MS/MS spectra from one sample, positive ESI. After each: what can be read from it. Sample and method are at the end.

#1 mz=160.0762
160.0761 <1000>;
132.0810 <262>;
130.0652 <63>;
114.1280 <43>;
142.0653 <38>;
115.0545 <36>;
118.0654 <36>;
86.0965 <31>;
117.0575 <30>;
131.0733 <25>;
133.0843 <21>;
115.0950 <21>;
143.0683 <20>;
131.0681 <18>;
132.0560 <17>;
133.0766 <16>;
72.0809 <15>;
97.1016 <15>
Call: Tentatively Indole-3-acetaldehyde, O=CCc1c[nH]c2ccccc12 (C10H9NO, [M+H]+). CE 50.
Peak assignments: m/z 115.0545 C9H7+ loss of CH3NO | m/z 117.0575 C8H7N+• | m/z 118.0654 C8H8N+ loss of C2H2O | m/z 130.0652 C9H8N+ loss of CH2O | m/z 132.0810 C9H10N+ loss of CO | m/z 142.0653 C10H8N+ loss of H2O | m/z 160.0761 C10H10NO+ precursor
Chance of each structure for C10H9NO [M+H]+: Indole-3-acetaldehyde, O=CCc1c[nH]c2ccccc12 (55%) | other (45%)

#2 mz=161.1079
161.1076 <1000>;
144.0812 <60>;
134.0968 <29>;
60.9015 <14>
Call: C10H13N2+; most likely C10H12N2 as [M+H]+. No structure assigned. CE 20.
Peak assignments: m/z 134.0968 C9H12N+ loss of HCN | m/z 144.0812 C10H10N+ loss of NH3 | m/z 161.1076 C10H13N2+ precursor
Chance of each structure for C10H12N2 [M+H]+: Anatabine, C1=CCC(c2cccnc2)NC1 (7%) | Tryptamine, NCCc1c[nH]c2ccccc12 (5%) | other (88%)

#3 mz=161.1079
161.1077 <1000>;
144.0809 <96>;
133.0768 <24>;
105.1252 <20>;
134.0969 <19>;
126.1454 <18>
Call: C10H13N2+; most likely C10H12N2 as [M+H]+. No structure assigned. A better scan would help confirm this. CE 20.
Peak assignments: m/z 133.0768 C8H9N2+ loss of C2H4 | m/z 134.0969 C9H12N+ loss of HCN | m/z 144.0809 C10H10N+ loss of NH3 | m/z 161.1077 C10H13N2+ precursor
Chance of each structure for C10H12N2 [M+H]+: Anatabine, C1=CCC(c2cccnc2)NC1 (6%) | Tryptamine, NCCc1c[nH]c2ccccc12 (4%) | other (90%)

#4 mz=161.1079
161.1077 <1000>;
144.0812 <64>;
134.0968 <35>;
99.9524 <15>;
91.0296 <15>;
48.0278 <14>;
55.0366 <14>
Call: C10H13N2+; most likely C10H12N2 as [M+H]+. No structure assigned. A better scan would help confirm this. CE 20.
Peak assignments: m/z 91.0296 C5H3N2+ loss of C5H10 | m/z 134.0968 C9H12N+ loss of HCN | m/z 144.0812 C10H10N+ loss of NH3 | m/z 161.1077 C10H13N2+ precursor
Chance of each structure for C10H12N2 [M+H]+: Anatabine, C1=CCC(c2cccnc2)NC1 (6%) | Tryptamine, NCCc1c[nH]c2ccccc12 (4%) | other (90%)

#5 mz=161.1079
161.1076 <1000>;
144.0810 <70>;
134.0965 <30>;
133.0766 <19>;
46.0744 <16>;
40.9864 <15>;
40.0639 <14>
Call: C10H13N2+; most likely C10H12N2 as [M+H]+. No structure assigned. CE 20.
Peak assignments: m/z 133.0766 C8H9N2+ loss of C2H4 | m/z 134.0965 C9H12N+ loss of HCN | m/z 144.0810 C10H10N+ loss of NH3 | m/z 161.1076 C10H13N2+ precursor
Chance of each structure for C10H12N2 [M+H]+: Anatabine, C1=CCC(c2cccnc2)NC1 (18%) | Tryptamine, NCCc1c[nH]c2ccccc12 (4%) | NC1c2cnccc2CC12CC2 (3%) | 5,7-dimethyl-1H-isoindol-1-amine, Cc1cc(C)c2c(c1)C=NC2N (3%) | other (72%)

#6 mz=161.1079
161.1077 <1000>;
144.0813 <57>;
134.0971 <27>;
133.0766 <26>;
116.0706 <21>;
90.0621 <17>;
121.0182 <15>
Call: C10H13N2+; most likely C10H12N2 as [M+H]+. No structure assigned. CE 20.
Peak assignments: m/z 133.0766 C8H9N2+ loss of C2H4 | m/z 134.0971 C9H12N+ loss of HCN | m/z 144.0813 C10H10N+ loss of NH3 | m/z 161.1077 C10H13N2+ precursor
Chance of each structure for C10H12N2 [M+H]+: Anatabine, C1=CCC(c2cccnc2)NC1 (18%) | Tryptamine, NCCc1c[nH]c2ccccc12 (15%) | NC1c2cnccc2CC12CC2 (10%) | 2,3,3a,4,5,6-hexahydropyrrolo[2,3-e]indole, c1cc2c([nH]1)CCC1CCN=C21 (8%) | 6,12-diazatricyclo[7.2.1.02,7]dodeca-2(7),3,5-triene, c1cnc2c(c1)C1CCC(C2)N1 (4%) | other (45%)

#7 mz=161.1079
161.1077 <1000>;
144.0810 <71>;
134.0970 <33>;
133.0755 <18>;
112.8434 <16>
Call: C10H13N2+; most likely C10H12N2 as [M+H]+. No structure assigned. CE 20.
Peak assignments: m/z 133.0755 C8H9N2+ loss of C2H4 | m/z 134.0970 C9H12N+ loss of HCN | m/z 144.0810 C10H10N+ loss of NH3 | m/z 161.1077 C10H13N2+ precursor
Chance of each structure for C10H12N2 [M+H]+: Anatabine, C1=CCC(c2cccnc2)NC1 (7%) | Tryptamine, NCCc1c[nH]c2ccccc12 (5%) | other (88%)

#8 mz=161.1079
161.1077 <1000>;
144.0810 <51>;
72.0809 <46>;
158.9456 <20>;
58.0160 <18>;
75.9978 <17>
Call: C10H13N2+; most likely C10H12N2 as [M+H]+. No structure assigned. A better scan would help confirm this. CE 20.
Peak assignments: m/z 72.0809 C4H10N+ loss of C6H3N | m/z 144.0810 C10H10N+ loss of NH3 | m/z 161.1077 C10H13N2+ precursor
Chance of each structure for C10H12N2 [M+H]+: Anatabine, C1=CCC(c2cccnc2)NC1 (11%) | Tryptamine, NCCc1c[nH]c2ccccc12 (8%) | other (81%)

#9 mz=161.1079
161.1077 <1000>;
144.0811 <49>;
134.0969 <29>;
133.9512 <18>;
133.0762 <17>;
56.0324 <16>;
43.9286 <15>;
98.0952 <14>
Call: C10H13N2+; most likely C10H12N2 as [M+H]+. No structure assigned. CE 20.
Peak assignments: m/z 133.0762 C8H9N2+ loss of C2H4 | m/z 134.0969 C9H12N+ loss of HCN | m/z 144.0811 C10H10N+ loss of NH3 | m/z 161.1077 C10H13N2+ precursor
Chance of each structure for C10H12N2 [M+H]+: Anatabine, C1=CCC(c2cccnc2)NC1 (17%) | Tryptamine, NCCc1c[nH]c2ccccc12 (4%) | NC1c2cnccc2CC12CC2 (3%) | 5,7-dimethyl-1H-isoindol-1-amine, Cc1cc(C)c2c(c1)C=NC2N (3%) | other (73%)

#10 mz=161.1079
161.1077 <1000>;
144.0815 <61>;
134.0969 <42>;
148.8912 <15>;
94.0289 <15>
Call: C10H13N2+; most likely C10H12N2 as [M+H]+. No structure assigned. CE 20.
Peak assignments: m/z 134.0969 C9H12N+ loss of HCN | m/z 144.0815 C10H10N+ loss of NH3 | m/z 161.1077 C10H13N2+ precursor
Chance of each structure for C10H12N2 [M+H]+: Anatabine, C1=CCC(c2cccnc2)NC1 (14%) | Tryptamine, NCCc1c[nH]c2ccccc12 (7%) | other (79%)

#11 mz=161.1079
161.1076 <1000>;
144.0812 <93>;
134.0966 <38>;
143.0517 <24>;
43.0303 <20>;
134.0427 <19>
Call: C10H13N2+; most likely C10H12N2 as [M+H]+. No structure assigned. A better scan would help confirm this. CE 20.
Peak assignments: m/z 134.0966 C9H12N+ loss of HCN | m/z 144.0812 C10H10N+ loss of NH3 | m/z 161.1076 C10H13N2+ precursor
Chance of each structure for C10H12N2 [M+H]+: Anatabine, C1=CCC(c2cccnc2)NC1 (6%) | Tryptamine, NCCc1c[nH]c2ccccc12 (5%) | other (89%)

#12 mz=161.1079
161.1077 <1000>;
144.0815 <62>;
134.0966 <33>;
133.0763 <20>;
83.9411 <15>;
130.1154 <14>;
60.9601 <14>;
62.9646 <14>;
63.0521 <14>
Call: C10H13N2+; most likely C10H12N2 as [M+H]+. No structure assigned. A better scan would help confirm this. CE 20.
Peak assignments: m/z 133.0763 C8H9N2+ loss of C2H4 | m/z 134.0966 C9H12N+ loss of HCN | m/z 144.0815 C10H10N+ loss of NH3 | m/z 161.1077 C10H13N2+ precursor
Chance of each structure for C10H12N2 [M+H]+: Anatabine, C1=CCC(c2cccnc2)NC1 (6%) | Tryptamine, NCCc1c[nH]c2ccccc12 (4%) | other (90%)

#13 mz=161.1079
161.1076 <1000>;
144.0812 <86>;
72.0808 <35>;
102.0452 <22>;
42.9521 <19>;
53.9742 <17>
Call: C10H13N2+; most likely C10H12N2 as [M+H]+. No structure assigned. A better scan would help confirm this. CE 20.
Peak assignments: m/z 72.0808 C4H10N+ loss of C6H3N | m/z 144.0812 C10H10N+ loss of NH3 | m/z 161.1076 C10H13N2+ precursor
Chance of each structure for C10H12N2 [M+H]+: Anatabine, C1=CCC(c2cccnc2)NC1 (11%) | Tryptamine, NCCc1c[nH]c2ccccc12 (8%) | other (81%)

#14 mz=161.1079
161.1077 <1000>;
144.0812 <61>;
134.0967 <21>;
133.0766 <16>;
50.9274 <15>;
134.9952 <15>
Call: C10H13N2+; most likely C10H12N2 as [M+H]+. No structure assigned. CE 20.
Peak assignments: m/z 133.0766 C8H9N2+ loss of C2H4 | m/z 134.0967 C9H12N+ loss of HCN | m/z 144.0812 C10H10N+ loss of NH3 | m/z 161.1077 C10H13N2+ precursor
Chance of each structure for C10H12N2 [M+H]+: Anatabine, C1=CCC(c2cccnc2)NC1 (7%) | Tryptamine, NCCc1c[nH]c2ccccc12 (6%) | other (87%)

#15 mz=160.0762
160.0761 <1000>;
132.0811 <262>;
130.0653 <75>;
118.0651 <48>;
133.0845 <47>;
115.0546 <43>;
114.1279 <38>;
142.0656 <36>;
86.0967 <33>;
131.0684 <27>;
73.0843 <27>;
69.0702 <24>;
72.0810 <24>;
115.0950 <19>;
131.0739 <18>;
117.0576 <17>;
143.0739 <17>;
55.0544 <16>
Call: Tentatively Indole-3-acetaldehyde, O=CCc1c[nH]c2ccccc12 (C10H9NO, [M+H]+). CE 50.
Peak assignments: m/z 55.0544 C4H7+ | m/z 115.0546 C9H7+ loss of CH3NO | m/z 118.0651 C8H8N+ loss of C2H2O | m/z 130.0653 C9H8N+ loss of CH2O | m/z 132.0811 C9H10N+ loss of CO | m/z 142.0656 C10H8N+ loss of H2O | m/z 160.0761 C10H10NO+ precursor
Chance of each structure for C10H9NO [M+H]+: Indole-3-acetaldehyde, O=CCc1c[nH]c2ccccc12 (55%) | other (45%)

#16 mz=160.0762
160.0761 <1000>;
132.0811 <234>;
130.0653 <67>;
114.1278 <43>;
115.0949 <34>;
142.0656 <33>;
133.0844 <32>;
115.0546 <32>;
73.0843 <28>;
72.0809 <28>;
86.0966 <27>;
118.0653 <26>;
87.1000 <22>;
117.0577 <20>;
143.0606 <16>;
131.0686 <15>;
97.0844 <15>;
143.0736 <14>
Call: C10H10NO+; most likely C10H9NO as [M+H]+. No structure assigned. CE 50.
Peak assignments: m/z 115.0546 C9H7+ loss of CH3NO | m/z 118.0653 C8H8N+ loss of C2H2O | m/z 130.0653 C9H8N+ loss of CH2O | m/z 132.0811 C9H10N+ loss of CO | m/z 142.0656 C10H8N+ loss of H2O | m/z 160.0761 C10H10NO+ precursor
Chance of each structure for C10H9NO [M+H]+: Indole-3-acetaldehyde, O=CCc1c[nH]c2ccccc12 (20%) | other (80%)

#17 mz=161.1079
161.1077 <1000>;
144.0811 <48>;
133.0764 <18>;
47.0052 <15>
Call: C10H13N2+; most likely C10H12N2 as [M+H]+. No structure assigned. CE 20.
Peak assignments: m/z 133.0764 C8H9N2+ loss of C2H4 | m/z 144.0811 C10H10N+ loss of NH3 | m/z 161.1077 C10H13N2+ precursor
Chance of each structure for C10H12N2 [M+H]+: Tryptamine, NCCc1c[nH]c2ccccc12 (14%) | Anatabine, C1=CCC(c2cccnc2)NC1 (7%) | NC1c2cnccc2CC12CC2 (6%) | 6,12-diazatricyclo[7.2.1.02,7]dodeca-2(7),3,5-triene, c1cnc2c(c1)C1CCC(C2)N1 (3%) | other (70%)

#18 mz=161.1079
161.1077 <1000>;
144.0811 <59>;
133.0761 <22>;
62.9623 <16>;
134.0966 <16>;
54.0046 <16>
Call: C10H13N2+; most likely C10H12N2 as [M+H]+. No structure assigned. A better scan would help confirm this. CE 20.
Peak assignments: m/z 133.0761 C8H9N2+ loss of C2H4 | m/z 134.0966 C9H12N+ loss of HCN | m/z 144.0811 C10H10N+ loss of NH3 | m/z 161.1077 C10H13N2+ precursor
Chance of each structure for C10H12N2 [M+H]+: Anatabine, C1=CCC(c2cccnc2)NC1 (6%) | Tryptamine, NCCc1c[nH]c2ccccc12 (4%) | other (90%)

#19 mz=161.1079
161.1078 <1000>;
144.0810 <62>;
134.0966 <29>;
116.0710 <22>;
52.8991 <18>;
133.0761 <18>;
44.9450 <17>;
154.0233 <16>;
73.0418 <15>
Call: C10H13N2+; most likely C10H12N2 as [M+H]+. No structure assigned. A better scan would help confirm this. CE 20.
Peak assignments: m/z 133.0761 C8H9N2+ loss of C2H4 | m/z 134.0966 C9H12N+ loss of HCN | m/z 144.0810 C10H10N+ loss of NH3 | m/z 161.1078 C10H13N2+ precursor
Chance of each structure for C10H12N2 [M+H]+: Anatabine, C1=CCC(c2cccnc2)NC1 (15%) | Tryptamine, NCCc1c[nH]c2ccccc12 (3%) | NC1c2cnccc2CC12CC2 (3%) | 5,7-dimethyl-1H-isoindol-1-amine, Cc1cc(C)c2c(c1)C=NC2N (3%) | other (76%)

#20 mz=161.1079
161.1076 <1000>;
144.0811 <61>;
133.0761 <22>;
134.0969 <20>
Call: C10H13N2+; most likely C10H12N2 as [M+H]+. No structure assigned. CE 20.
Peak assignments: m/z 133.0761 C8H9N2+ loss of C2H4 | m/z 134.0969 C9H12N+ loss of HCN | m/z 144.0811 C10H10N+ loss of NH3 | m/z 161.1076 C10H13N2+ precursor
Chance of each structure for C10H12N2 [M+H]+: Anatabine, C1=CCC(c2cccnc2)NC1 (18%) | Tryptamine, NCCc1c[nH]c2ccccc12 (4%) | NC1c2cnccc2CC12CC2 (3%) | 5,7-dimethyl-1H-isoindol-1-amine, Cc1cc(C)c2c(c1)C=NC2N (3%) | other (72%)

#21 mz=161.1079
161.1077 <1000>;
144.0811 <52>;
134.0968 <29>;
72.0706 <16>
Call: C10H13N2+; most likely C10H12N2 as [M+H]+. No structure assigned. A better scan would help confirm this. CE 20.
Peak assignments: m/z 134.0968 C9H12N+ loss of HCN | m/z 144.0811 C10H10N+ loss of NH3 | m/z 161.1077 C10H13N2+ precursor
Chance of each structure for C10H12N2 [M+H]+: Anatabine, C1=CCC(c2cccnc2)NC1 (6%) | Tryptamine, NCCc1c[nH]c2ccccc12 (4%) | other (90%)

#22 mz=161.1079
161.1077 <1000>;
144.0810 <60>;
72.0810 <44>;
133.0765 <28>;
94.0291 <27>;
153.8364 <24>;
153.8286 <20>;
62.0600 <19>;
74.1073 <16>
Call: C10H13N2+; most likely C10H12N2 as [M+H]+. No structure assigned. CE 20.
Peak assignments: m/z 72.0810 C4H10N+ loss of C6H3N | m/z 133.0765 C8H9N2+ loss of C2H4 | m/z 144.0810 C10H10N+ loss of NH3 | m/z 161.1077 C10H13N2+ precursor
Chance of each structure for C10H12N2 [M+H]+: Tryptamine, NCCc1c[nH]c2ccccc12 (16%) | (2-methyl-3H-indol-5-yl)methanamine, CC1=Nc2ccc(CN)cc2C1 (11%) | NC1c2cnccc2CC12CC2 (9%) | Anatabine, C1=CCC(c2cccnc2)NC1 (6%) | 6,12-diazatricyclo[7.2.1.02,7]dodeca-2(7),3,5-triene, c1cnc2c(c1)C1CCC(C2)N1 (6%) | other (52%)

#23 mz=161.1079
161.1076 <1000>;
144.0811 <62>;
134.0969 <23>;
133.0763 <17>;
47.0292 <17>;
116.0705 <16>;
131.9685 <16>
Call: C10H13N2+; most likely C10H12N2 as [M+H]+. No structure assigned. CE 20.
Peak assignments: m/z 133.0763 C8H9N2+ loss of C2H4 | m/z 134.0969 C9H12N+ loss of HCN | m/z 144.0811 C10H10N+ loss of NH3 | m/z 161.1076 C10H13N2+ precursor
Chance of each structure for C10H12N2 [M+H]+: Anatabine, C1=CCC(c2cccnc2)NC1 (18%) | Tryptamine, NCCc1c[nH]c2ccccc12 (15%) | NC1c2cnccc2CC12CC2 (10%) | 2,3,3a,4,5,6-hexahydropyrrolo[2,3-e]indole, c1cc2c([nH]1)CCC1CCN=C21 (8%) | 6,12-diazatricyclo[7.2.1.02,7]dodeca-2(7),3,5-triene, c1cnc2c(c1)C1CCC(C2)N1 (4%) | other (45%)

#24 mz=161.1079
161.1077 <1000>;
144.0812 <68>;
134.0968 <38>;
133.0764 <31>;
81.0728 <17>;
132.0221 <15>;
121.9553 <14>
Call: C10H13N2+; most likely C10H12N2 as [M+H]+. No structure assigned. CE 20.
Peak assignments: m/z 133.0764 C8H9N2+ loss of C2H4 | m/z 134.0968 C9H12N+ loss of HCN | m/z 144.0812 C10H10N+ loss of NH3 | m/z 161.1077 C10H13N2+ precursor
Chance of each structure for C10H12N2 [M+H]+: Anatabine, C1=CCC(c2cccnc2)NC1 (18%) | Tryptamine, NCCc1c[nH]c2ccccc12 (4%) | NC1c2cnccc2CC12CC2 (3%) | 5,7-dimethyl-1H-isoindol-1-amine, Cc1cc(C)c2c(c1)C=NC2N (3%) | other (72%)

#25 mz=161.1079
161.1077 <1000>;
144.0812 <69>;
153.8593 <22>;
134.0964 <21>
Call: C10H13N2+; most likely C10H12N2 as [M+H]+. No structure assigned. CE 20.
Peak assignments: m/z 134.0964 C9H12N+ loss of HCN | m/z 144.0812 C10H10N+ loss of NH3 | m/z 161.1077 C10H13N2+ precursor
Chance of each structure for C10H12N2 [M+H]+: Anatabine, C1=CCC(c2cccnc2)NC1 (18%) | Tryptamine, NCCc1c[nH]c2ccccc12 (13%) | other (69%)

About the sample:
Organism: Bacteroides uniformis
MS platform: Thermo Orbitrap Exploris 480
Medium: tryptic soy broth
Material: culture supernatant
Strain: strain A1
Sample metadata: condition: MECFS; chromatography: Reversed phase; CORTECS UPLC T3 (50 x 2.1mm, 1.6um); sample source: Human gut bacteria
Study: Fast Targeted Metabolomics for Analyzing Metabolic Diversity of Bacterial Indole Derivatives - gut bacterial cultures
